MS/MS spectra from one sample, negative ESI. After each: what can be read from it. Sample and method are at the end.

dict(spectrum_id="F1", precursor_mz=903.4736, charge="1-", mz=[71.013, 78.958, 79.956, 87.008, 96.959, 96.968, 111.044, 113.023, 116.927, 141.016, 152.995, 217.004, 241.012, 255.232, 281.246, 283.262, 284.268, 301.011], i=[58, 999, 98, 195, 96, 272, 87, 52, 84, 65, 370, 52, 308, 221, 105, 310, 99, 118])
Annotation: Tentative composition C48H71O16-. Some main peaks are unassigned, so the spectrum may be mixed.

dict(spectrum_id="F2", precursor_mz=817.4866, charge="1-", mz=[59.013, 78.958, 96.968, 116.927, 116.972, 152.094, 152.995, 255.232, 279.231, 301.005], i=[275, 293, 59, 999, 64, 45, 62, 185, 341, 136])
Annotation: Tentative composition C42H74O13P-.
Peak formulas, by exact mass: 279.231: C18H31O2-; 255.232: C16H31O2-; 96.968: H2O4P-; 78.958: O3P-; 59.013: C2H3O2-

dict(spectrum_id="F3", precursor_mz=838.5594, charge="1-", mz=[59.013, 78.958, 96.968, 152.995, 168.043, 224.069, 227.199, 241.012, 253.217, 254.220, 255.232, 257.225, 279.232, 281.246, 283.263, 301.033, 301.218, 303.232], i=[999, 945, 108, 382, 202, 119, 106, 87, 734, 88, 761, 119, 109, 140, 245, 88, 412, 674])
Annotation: Tentative composition C44H82NNaO10P-. This ion alone may not settle the call.
Peak formulas, by exact mass: 303.232: C20H31O2-; 283.263: C18H35O2-; 279.232: C18H31O2-; 257.225: C19H29-; 255.232: C16H31O2-; 227.199: C14H27O2-; 224.069: C14H10NO2-; 96.968: H2O4P-; 78.958: O3P-; 59.013: C2H3O2-

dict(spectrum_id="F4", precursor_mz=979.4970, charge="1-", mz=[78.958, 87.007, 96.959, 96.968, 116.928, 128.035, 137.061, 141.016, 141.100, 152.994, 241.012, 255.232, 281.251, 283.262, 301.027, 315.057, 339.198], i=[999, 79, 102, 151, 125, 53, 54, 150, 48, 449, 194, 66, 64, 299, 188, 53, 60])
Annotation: No annotation.

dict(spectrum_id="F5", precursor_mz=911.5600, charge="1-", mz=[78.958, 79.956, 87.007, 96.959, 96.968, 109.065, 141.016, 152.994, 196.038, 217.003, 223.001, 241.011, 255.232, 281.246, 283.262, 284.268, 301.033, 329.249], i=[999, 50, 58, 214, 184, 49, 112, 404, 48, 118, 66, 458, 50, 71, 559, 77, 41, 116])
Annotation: A weak lead: PI 40:5, C49H85O13P, [M-H]-.
Peak formulas, by exact mass: 301.033: C15H9O7-; 283.262: C18H35O2-; 281.246: C18H33O2-; 255.232: C16H31O2-; 241.011: C6H10O8P-; 217.003: C11H6O3P-; 109.065: C7H9O-; 87.007: C3H3O3-; 78.958: O3P-

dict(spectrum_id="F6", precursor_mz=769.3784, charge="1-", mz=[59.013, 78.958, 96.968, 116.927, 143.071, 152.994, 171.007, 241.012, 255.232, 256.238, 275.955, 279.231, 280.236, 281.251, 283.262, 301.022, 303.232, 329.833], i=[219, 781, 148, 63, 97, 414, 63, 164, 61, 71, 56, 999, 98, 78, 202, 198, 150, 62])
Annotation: Tentative composition C35H62O16P-. This ion alone may not settle the call.
Peak formulas, by exact mass: 303.232: C20H31O2-; 283.262: C18H35O2-; 279.231: C18H31O2-; 255.232: C16H31O2-; 143.071: C7H11O3-; 96.968: H2O4P-; 78.958: O3P-; 59.013: C2H3O2-

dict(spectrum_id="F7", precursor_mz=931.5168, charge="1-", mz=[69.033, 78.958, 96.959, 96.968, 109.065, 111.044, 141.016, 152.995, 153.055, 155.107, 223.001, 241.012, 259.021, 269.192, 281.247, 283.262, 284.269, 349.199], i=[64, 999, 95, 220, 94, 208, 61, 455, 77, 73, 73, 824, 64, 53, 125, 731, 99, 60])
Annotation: Ion C47H80O16P-, likely [M-H]- of C47H81O16P; structure open.
Possible structures for C47H81O16P [M-H]- (probability): 0.06 CCC=CCC(O)C=CC1C2CC(OO2)C1CC=CCCCC(=O)OC(COC(=O)CCCCCCCCCCCCCCCCC)COP(=O)(O)OC1C(O)C(O)C(O)C(O)C1O; 0.94 not listed
Peak formulas, by exact mass: 349.199: C20H29O5-; 283.262: C18H35O2-; 281.247: C18H33O2-; 259.021: C6H12O9P-; 155.107: C9H15O2-; 153.055: C8H9O3-; 111.044: C6H7O2-; 109.065: C7H9O-; 96.968: H2O4P-; 78.958: O3P-; 69.033: C4H5O-

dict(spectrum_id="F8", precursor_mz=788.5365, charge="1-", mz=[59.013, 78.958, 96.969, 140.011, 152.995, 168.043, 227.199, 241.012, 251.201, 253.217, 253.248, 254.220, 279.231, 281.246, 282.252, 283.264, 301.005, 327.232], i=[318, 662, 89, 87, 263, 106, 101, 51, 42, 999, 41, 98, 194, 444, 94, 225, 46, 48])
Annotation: Tentative composition C42H77NO10P-. What was isolated is the M+2 isotope of that ion.

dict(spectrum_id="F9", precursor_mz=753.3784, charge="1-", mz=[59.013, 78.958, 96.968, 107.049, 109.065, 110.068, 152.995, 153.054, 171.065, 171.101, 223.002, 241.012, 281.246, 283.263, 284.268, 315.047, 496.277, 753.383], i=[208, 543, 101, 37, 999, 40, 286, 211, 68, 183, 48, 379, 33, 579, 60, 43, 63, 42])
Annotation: Ion C35H62O15P-, likely [M-H]- of C35H63O15P; structure open. Likely class: Glycerophospholipids.
Peak formulas, by exact mass: 753.383: C35H62O15P- (precursor); 283.263: C18H35O2-; 171.101: C9H15O3-; 171.065: C8H11O4-; 153.054: C8H9O3-; 109.065: C7H9O-; 96.968: H2O4P-; 78.958: O3P-; 59.013: C2H3O2-

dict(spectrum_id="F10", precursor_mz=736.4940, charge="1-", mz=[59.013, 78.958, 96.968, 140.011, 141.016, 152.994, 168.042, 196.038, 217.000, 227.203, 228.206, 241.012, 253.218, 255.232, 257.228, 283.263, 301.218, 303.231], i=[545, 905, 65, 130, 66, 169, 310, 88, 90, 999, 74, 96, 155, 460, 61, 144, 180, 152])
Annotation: Composition C41H71NO8P-; not identified further.
Peak formulas, by exact mass: 303.231: C20H31O2-; 283.263: C18H35O2-; 255.232: C16H31O2-; 168.042: C4H11NO4P-; 140.011: C2H7NO4P-; 96.968: H2O4P-; 78.958: O3P-; 59.013: C2H3O2-

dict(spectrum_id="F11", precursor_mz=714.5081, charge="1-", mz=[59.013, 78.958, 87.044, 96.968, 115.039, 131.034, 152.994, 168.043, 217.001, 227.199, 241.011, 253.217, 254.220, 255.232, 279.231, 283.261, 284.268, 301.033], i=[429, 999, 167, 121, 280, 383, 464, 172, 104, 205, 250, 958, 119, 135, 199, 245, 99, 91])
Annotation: Ion C39H73NO8P-, likely [M-H]- of C39H74NO8P; structure open. Likely class: Glycerophospholipids.
Peak formulas, by exact mass: 283.261: C18H35O2-; 279.231: C18H31O2-; 255.232: C16H31O2-; 241.011: C6H10O8P-; 227.199: C14H27O2-; 168.043: C4H11NO4P-; 131.034: C5H7O4-; 115.039: C5H7O3-; 96.968: H2O4P-; 87.044: C4H7O2-; 78.958: O3P-; 59.013: C2H3O2-

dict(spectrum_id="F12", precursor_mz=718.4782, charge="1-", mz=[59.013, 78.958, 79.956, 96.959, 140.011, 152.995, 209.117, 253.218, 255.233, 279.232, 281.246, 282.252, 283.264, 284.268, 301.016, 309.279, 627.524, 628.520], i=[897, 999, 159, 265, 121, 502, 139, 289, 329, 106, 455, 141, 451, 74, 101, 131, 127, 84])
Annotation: Unassigned.

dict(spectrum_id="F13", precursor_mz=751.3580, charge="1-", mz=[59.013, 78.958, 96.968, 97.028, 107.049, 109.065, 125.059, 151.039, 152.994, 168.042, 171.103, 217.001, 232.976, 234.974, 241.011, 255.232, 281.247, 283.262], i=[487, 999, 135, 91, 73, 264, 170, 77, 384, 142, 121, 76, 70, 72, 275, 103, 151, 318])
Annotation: Formula candidates: C37H56N2O12P- 0.08.

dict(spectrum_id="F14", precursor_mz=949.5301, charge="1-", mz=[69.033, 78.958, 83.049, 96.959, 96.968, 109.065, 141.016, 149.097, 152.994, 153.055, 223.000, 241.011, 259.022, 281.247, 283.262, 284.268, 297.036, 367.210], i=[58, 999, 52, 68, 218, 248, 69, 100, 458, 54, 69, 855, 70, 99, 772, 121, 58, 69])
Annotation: Tentatively CCC=CCC(O)C=CC1OC(O)CC(O)C1CC=CCCCC(=O)OC(COC(=O)CCCCCCCCCCCCCCCCC)COP(=O)(O)OC1C(O)C(O)C(O)C(O)C1O or a related isomer (C47H83O17P, [M-H]-).
Peak formulas, by exact mass: 367.210: C20H31O6-; 297.036: C9H14O9P-; 283.262: C18H35O2-; 281.247: C18H33O2-; 223.000: C6H8O7P-; 153.055: C8H9O3-; 149.097: C10H13O-; 109.065: C7H9O-; 96.968: H2O4P-; 83.049: C5H7O-; 78.958: O3P-; 69.033: C4H5O-

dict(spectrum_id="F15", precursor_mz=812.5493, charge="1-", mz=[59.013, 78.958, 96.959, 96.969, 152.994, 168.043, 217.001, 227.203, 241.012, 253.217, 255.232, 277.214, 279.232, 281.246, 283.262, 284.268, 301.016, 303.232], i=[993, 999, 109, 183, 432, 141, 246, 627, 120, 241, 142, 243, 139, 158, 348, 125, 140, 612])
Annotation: No annotation.

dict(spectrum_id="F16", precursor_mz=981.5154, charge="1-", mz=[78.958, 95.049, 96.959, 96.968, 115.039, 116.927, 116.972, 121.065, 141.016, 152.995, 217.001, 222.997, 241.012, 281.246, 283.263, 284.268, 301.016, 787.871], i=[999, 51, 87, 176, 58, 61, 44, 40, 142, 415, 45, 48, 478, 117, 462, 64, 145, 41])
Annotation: Not annotated.

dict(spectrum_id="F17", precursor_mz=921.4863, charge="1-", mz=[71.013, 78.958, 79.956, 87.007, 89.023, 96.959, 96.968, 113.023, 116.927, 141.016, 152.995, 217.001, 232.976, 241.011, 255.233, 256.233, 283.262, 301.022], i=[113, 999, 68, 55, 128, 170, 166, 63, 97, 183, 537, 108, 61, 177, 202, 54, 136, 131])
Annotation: Tentative composition C45H79O15P2-.
Peak formulas, by exact mass: 301.022: C8H15O8P2-; 283.262: C18H35O2-; 241.011: C6H10O8P-; 113.023: C5H5O3-; 96.968: H2O4P-; 89.023: C3H5O3-; 87.007: C3H3O3-; 78.958: O3P-; 71.013: C3H3O2-

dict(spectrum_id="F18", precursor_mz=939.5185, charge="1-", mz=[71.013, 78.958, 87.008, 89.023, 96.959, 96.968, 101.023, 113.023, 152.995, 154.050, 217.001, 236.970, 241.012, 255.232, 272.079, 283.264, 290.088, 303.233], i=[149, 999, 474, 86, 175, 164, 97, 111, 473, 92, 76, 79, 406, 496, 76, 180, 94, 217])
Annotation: Likely the lipid PI 37:4 (C46H81O13P, [M-H+HCOONa]-). This ion alone may not settle the call.
Peak formulas, by exact mass: 255.232: C16H31O2-; 113.023: C5H5O3-; 101.023: C4H5O3-; 96.968: H2O4P-; 89.023: C3H5O3-; 87.008: C3H3O3-; 78.958: O3P-; 71.013: C3H3O2-

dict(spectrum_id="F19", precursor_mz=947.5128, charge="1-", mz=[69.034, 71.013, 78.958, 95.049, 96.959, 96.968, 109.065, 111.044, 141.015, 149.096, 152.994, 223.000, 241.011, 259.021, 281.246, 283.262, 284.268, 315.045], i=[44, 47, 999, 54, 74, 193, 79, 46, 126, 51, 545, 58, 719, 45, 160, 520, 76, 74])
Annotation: Likely the lipid PI 34:2 (C43H79O13P, [M+CF3COO]-). This ion alone may not settle the call.
Peak formulas, by exact mass: 283.262: C18H35O2-; 281.246: C18H33O2-; 149.096: C10H13O-; 111.044: C6H7O2-; 109.065: C7H9O-; 96.968: H2O4P-; 95.049: C6H7O-; 78.958: O3P-; 71.013: C3H3O2-; 69.034: C4H5O-

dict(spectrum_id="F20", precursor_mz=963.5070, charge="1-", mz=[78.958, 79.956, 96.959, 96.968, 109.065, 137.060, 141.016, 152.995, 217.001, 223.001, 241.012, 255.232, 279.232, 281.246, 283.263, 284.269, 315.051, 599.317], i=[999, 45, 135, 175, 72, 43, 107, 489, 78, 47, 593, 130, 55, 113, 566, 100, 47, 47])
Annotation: Tentative composition C47H80O18P-.
Peak formulas, by exact mass: 599.317: C27H52O12P-; 283.263: C18H35O2-; 281.246: C18H33O2-; 279.232: C18H31O2-; 255.232: C16H31O2-; 137.060: C8H9O2-; 109.065: C7H9O-; 96.968: H2O4P-; 78.958: O3P-

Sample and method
Source given for the study: Rattus norvegicus
Instrument: Thermo Q Exactive HF-X Orbitrap
Run details: method: negative ion mode, reversed phase HSS T3; material: Rat H9C2 cell line; chromatography: Reversed phase; ACQUITY UPLC HSS T3 (100 x 2.1mm,1.8um)
Project: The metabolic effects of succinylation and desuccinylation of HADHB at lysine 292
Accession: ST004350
